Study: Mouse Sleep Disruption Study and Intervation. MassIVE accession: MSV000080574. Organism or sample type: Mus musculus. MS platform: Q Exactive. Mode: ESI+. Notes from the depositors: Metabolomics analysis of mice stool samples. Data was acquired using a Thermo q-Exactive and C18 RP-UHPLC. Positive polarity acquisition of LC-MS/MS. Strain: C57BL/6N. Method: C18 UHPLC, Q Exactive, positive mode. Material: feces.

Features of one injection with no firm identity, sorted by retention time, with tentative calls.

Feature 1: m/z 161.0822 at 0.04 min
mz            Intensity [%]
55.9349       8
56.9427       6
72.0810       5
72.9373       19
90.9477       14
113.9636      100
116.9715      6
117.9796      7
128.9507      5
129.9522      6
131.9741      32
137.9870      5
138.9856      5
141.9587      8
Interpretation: Likely inorganic or metal-containing ion.

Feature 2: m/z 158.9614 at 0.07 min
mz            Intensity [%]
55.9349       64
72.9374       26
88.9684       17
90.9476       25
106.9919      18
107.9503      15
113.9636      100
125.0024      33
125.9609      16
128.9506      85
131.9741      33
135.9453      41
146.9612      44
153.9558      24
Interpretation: Likely inorganic or metal-containing ion.

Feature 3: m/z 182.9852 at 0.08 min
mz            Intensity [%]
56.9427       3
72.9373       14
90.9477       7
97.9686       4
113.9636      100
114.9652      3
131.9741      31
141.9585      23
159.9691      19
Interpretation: Likely inorganic or metal-containing ion.

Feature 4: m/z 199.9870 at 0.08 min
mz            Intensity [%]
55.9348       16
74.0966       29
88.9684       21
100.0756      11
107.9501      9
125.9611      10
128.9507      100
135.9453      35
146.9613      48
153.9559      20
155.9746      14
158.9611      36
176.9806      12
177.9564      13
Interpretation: Likely inorganic or metal-containing ion.

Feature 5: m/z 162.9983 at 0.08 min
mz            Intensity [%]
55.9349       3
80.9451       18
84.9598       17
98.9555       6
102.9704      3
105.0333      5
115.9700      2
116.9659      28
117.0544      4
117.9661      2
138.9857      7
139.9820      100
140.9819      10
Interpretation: Likely inorganic or metal-containing ion.

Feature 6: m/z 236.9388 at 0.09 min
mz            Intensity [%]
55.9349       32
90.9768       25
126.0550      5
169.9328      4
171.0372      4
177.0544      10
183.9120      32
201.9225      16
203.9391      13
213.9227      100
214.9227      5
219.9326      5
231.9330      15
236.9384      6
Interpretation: Likely inorganic or metal-containing ion.

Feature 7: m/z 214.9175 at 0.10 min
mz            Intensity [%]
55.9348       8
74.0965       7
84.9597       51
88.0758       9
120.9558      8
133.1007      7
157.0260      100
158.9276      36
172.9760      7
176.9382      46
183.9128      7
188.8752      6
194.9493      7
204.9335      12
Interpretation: Likely inorganic or metal-containing ion.

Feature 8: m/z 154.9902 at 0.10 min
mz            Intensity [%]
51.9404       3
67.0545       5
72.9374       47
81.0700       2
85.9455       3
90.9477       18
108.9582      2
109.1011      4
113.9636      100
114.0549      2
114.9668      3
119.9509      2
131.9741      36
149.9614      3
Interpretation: Likely inorganic or metal-containing ion.

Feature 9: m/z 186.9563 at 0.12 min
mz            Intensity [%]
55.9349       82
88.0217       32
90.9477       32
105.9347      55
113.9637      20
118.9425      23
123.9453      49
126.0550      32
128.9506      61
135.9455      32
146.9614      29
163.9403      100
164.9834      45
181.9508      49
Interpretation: Likely inorganic or metal-containing ion.

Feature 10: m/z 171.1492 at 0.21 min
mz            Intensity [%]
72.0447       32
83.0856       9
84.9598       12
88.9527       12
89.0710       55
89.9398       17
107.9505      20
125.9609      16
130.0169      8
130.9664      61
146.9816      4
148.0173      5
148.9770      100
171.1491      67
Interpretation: Ion formula probably C9H19N2O+. Much of the strong signal is not assigned to this ion.

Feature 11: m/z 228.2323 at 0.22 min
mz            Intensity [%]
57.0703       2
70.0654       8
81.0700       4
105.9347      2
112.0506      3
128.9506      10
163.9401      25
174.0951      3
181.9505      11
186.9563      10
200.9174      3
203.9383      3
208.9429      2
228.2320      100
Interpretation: Likely inorganic or metal-containing ion.

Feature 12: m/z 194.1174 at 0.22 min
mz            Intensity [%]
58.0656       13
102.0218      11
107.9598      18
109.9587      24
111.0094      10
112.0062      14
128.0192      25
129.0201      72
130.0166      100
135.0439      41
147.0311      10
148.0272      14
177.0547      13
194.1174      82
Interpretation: Ion formula probably C11H16NO2+. Much of the strong signal is not assigned to this ion.

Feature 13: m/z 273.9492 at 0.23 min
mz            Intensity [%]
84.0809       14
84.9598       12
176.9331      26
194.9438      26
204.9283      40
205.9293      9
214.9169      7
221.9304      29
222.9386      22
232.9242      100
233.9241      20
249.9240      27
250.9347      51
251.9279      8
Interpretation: Likely inorganic or metal-containing ion.

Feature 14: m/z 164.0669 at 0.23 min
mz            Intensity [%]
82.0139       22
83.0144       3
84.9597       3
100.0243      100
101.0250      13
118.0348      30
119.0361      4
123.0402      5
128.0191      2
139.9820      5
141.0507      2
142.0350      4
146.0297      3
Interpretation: Likely magnesium adduct ion: MgC6H10N3O+.

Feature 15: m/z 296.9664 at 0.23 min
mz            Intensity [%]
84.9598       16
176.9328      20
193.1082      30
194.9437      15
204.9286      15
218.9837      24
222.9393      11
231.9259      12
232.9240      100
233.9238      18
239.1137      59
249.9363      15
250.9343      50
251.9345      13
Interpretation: Likely inorganic or metal-containing ion.

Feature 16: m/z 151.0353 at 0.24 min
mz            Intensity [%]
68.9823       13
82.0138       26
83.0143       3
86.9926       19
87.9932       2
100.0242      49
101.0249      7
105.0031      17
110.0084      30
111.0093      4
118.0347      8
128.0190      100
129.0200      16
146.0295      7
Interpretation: Likely magnesium adduct ion: MgC5H7N2O2+.

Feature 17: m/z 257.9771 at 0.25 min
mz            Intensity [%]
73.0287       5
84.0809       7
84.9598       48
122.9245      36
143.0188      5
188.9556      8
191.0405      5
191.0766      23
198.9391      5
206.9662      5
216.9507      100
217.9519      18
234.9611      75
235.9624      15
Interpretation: Likely inorganic or metal-containing ion.

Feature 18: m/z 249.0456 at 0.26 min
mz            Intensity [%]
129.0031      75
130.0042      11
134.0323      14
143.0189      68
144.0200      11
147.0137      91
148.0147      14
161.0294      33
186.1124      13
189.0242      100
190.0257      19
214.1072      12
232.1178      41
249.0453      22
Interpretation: Ranked ion formulas (unconfirmed): C6H9N4O7+ 0.24. Mass differences fit C2H4O2 to 189.0242.

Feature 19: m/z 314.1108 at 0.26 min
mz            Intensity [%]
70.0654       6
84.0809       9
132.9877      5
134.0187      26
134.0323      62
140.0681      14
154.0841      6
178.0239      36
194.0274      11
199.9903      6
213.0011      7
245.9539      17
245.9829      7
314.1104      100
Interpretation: Ion formula probably C11H21KN3O5+. This ion alone may not settle the call.
Fragment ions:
  m/z 314.1104 precursor
  m/z 132.9877 C2HN2O5+
  m/z 84.0809 C5H10N+
  m/z 70.0654 C4H8N+

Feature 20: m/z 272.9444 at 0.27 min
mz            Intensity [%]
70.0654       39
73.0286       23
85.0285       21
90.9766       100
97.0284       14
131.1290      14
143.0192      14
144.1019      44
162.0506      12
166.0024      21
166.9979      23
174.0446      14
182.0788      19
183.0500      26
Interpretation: Likely inorganic or metal-containing ion. A better scan would help confirm this.

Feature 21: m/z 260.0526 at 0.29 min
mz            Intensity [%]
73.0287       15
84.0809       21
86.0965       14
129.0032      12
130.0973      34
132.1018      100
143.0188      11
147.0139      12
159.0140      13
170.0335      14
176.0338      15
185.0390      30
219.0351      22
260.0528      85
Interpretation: [M+K]+ of C8H15NO6; probably N-acetylglucosamine, CC(=O)NC1C(O)OC(CO)C(O)C1O or a near isomer. This ion alone may not settle the call.
Fragment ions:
  m/z 260.0528 precursor
  m/z 132.1018 C6H14NO2+
  m/z 86.0965 C5H12N+
  m/z 84.0809 C5H10N+
  m/z 73.0287 C3H5O2+

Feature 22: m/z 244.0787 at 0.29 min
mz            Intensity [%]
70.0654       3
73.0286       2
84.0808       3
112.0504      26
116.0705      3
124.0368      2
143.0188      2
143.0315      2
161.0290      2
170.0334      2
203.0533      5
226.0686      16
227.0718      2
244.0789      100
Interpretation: Tentatively N-acetylglucosamine, CC(=O)NC1C(O)OC(CO)C(O)C1O or a related isomer (C8H15NO6, [M+Na]+). Class: Organooxygen compounds.
Fragment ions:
  m/z 244.0789 precursor
  m/z 226.0686 C8H13NNaO5+ (loss of H2O)
  m/z 143.0315 C4H8NaO4+
  m/z 124.0368 C4H7NNaO2+
  m/z 116.0705 C5H10NO2+
  m/z 84.0808 C5H10N+
  m/z 73.0286 C3H5O2+
  m/z 70.0654 C4H8N+
Structure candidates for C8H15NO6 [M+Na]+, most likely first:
  N-acetylglucosamine, CC(=O)NC1C(O)OC(CO)C(O)C1O, p=0.36
  N-Acetyl-D-Mannosamine, CC(=O)NC(C=O)C(O)C(O)C(O)CO, p=0.12
  something else, p=0.52

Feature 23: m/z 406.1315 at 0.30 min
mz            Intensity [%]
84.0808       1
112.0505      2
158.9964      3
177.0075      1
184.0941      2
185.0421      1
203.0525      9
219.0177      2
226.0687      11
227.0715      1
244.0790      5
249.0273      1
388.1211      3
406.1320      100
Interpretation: Tentatively Gal.beta.1-4GlcNAc, CC(=O)NC1C(O)OC(CO)C(OC2OC(CO)C(O)C(O)C2O)C1O or a related isomer (C14H25NO11, [M+Na]+).
Fragment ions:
  m/z 406.1320 precursor
  m/z 388.1211 C14H23NNaO10+ (loss of H2O)
  m/z 244.0790 C8H15NNaO6+
  m/z 226.0687 C8H13NNaO5+
  m/z 203.0525 C6H12NaO6+
  m/z 185.0421 C6H10NaO5+
  m/z 184.0941 C7H15NNaO3+
  m/z 84.0808 C5H10N+
Structure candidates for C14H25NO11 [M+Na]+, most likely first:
  Glycan Lacto-N-biose, CC(=O)NC1C(O)OC(CO)C(O)C1OC1OC(CO)C(O)C(O)C1O, p=0.17
  CC(=O)NC1C(CO)OC(O)C(O)C1OC1OC(CO)C(O)C(O)C1O, p=0.08
  CC(=O)NC1C(O)OC(CO)C(O)C1OC1(CO)OC(CO)C(O)C1O, p=0.07
  GlcNAcbeta1-3Galbeta, CC(=O)NC1C(OC2C(O)C(O)OC(CO)C2O)OC(CO)C(O)C1O, p=0.05
  Gal.beta.1-4GlcNAc, CC(=O)NC1C(O)OC(CO)C(OC2OC(CO)C(O)C(O)C2O)C1O, p=0.04
  something else, p=0.59

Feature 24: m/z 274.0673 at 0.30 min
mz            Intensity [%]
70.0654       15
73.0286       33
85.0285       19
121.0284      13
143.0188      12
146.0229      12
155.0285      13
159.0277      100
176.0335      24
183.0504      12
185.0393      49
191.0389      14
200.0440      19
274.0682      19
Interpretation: Ranked ion formulas (unconfirmed): C9H12N3O7+ 0.38; C12H11F3NO3+ 0.16. Fragments with one fitting formula: 85.0285 C4H5O2+, 73.0286 C3H5O2+, 70.0654 C4H8N+.

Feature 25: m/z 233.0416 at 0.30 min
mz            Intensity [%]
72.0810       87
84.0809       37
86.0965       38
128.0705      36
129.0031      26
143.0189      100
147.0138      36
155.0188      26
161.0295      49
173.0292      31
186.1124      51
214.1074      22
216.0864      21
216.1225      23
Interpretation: Fragments with one fitting formula: 84.0809 C5H10N+, 72.0810 C4H10N+. Often a marker: 84.0809 (lysine or pipecolate immonium); isomers are possible.

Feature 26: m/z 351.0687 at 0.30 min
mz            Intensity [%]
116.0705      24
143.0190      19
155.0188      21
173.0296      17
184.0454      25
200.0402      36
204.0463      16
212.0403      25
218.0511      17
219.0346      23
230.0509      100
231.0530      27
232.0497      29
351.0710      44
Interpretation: Fragments with one fitting formula: 116.0705 C5H10NO2+.

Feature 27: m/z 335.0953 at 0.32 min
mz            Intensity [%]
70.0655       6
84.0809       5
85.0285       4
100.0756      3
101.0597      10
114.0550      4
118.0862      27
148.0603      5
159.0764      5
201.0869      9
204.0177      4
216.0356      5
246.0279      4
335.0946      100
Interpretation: Fragments with one fitting formula: 118.0862 C5H12NO2+, 114.0550 C5H8NO2+, 85.0285 C4H5O2+, 84.0809 C5H10N+, 70.0655 C4H8N+. Often a marker: 84.0809 (lysine or pipecolate immonium), 70.0655 (proline immonium); isomers are possible.

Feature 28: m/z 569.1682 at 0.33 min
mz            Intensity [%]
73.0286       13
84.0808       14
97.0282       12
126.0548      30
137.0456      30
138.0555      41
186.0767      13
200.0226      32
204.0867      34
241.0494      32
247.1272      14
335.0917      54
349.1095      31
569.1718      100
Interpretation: Fragments with one fitting formula: 84.0808 C5H10N+, 73.0286 C3H5O2+. Often a marker: 84.0808 (lysine or pipecolate immonium); isomers are possible.

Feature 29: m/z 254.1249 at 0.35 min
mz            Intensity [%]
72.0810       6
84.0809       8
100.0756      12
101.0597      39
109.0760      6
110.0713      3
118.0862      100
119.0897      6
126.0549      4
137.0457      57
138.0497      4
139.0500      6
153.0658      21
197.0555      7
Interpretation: Ranked ion formulas (unconfirmed): C10H16N5O3+ 0.18. Fragments with one fitting formula: 118.0862 C5H12NO2+, 109.0760 C6H9N2+, 84.0809 C5H10N+, 72.0810 C4H10N+.
